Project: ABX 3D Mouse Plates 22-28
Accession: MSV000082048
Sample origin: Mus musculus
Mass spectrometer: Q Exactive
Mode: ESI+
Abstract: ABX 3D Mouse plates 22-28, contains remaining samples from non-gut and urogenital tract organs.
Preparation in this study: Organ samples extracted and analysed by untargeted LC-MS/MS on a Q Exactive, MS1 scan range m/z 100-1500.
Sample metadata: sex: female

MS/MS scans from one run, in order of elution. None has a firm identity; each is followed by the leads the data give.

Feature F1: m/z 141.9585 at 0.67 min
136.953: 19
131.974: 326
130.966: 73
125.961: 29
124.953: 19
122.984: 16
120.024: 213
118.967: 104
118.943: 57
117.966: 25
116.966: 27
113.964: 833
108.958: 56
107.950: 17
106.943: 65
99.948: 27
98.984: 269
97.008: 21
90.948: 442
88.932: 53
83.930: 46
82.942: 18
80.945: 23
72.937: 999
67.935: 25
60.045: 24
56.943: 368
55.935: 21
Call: Likely inorganic or metal-containing ion.

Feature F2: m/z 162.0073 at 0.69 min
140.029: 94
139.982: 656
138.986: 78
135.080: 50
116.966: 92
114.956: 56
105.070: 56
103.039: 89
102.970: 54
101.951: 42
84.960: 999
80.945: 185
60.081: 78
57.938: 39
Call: Likely inorganic or metal-containing ion.

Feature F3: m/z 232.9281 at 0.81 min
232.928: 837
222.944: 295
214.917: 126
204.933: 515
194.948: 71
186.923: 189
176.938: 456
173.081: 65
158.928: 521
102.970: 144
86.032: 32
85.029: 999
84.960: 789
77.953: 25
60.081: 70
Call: Likely inorganic or metal-containing ion.

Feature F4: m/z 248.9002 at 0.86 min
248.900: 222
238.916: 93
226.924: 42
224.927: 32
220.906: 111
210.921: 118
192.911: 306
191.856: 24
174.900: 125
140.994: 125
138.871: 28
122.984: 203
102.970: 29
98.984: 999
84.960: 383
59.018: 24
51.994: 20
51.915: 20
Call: Likely inorganic or metal-containing ion.

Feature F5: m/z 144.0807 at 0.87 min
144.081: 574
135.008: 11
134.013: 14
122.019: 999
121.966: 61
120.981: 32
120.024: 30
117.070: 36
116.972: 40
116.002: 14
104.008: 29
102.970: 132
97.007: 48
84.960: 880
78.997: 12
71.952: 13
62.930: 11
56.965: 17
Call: Ion formula probably C10H10N+. Possibly formed in the source. Some main peaks are unassigned, so the spectrum may be mixed.

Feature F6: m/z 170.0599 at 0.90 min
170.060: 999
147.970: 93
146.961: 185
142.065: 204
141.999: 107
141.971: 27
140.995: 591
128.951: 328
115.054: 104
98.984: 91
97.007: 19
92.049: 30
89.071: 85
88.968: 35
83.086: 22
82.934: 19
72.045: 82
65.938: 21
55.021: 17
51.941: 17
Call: Ion formula probably C11H8NO+.

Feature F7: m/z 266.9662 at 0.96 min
266.966: 21 = precursor
248.956: 40
169.993: 24
168.990: 913 = C3H6O6P+
150.979: 15
141.998: 14
140.995: 999 = C2H6O5P+
122.984: 29
98.984: 248 = H4O4P+
Call: [M+H]+ of C3H8O10P2, probably 2,3-Bisphosphoglyceric acid, O=C(O)C(COP(=O)(O)O)OP(=O)(O)O. Likely class: Organic phosphonic acids and derivatives.
Possible structures for C3H8O10P2 [M+H]+ (probability): 2,3-Bisphosphoglyceric acid, O=C(O)C(COP(=O)(O)O)OP(=O)(O)O: 0.77 | 1,3-Bisphosphoglyceric acid, O=C(OP(=O)(O)O)C(O)COP(=O)(O)O: 0.09 | (1,2-dihydroxy-3-oxo-3-phosphonooxypropyl)phosphonic acid, O=C(OP(=O)(O)O)C(O)C(O)P(=O)(O)O: 0.03 | not listed: 0.11

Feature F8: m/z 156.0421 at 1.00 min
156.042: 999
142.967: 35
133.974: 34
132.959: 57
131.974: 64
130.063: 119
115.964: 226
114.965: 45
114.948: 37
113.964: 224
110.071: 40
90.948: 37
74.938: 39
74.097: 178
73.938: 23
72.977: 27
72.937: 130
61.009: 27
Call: Likely inorganic or metal-containing ion.
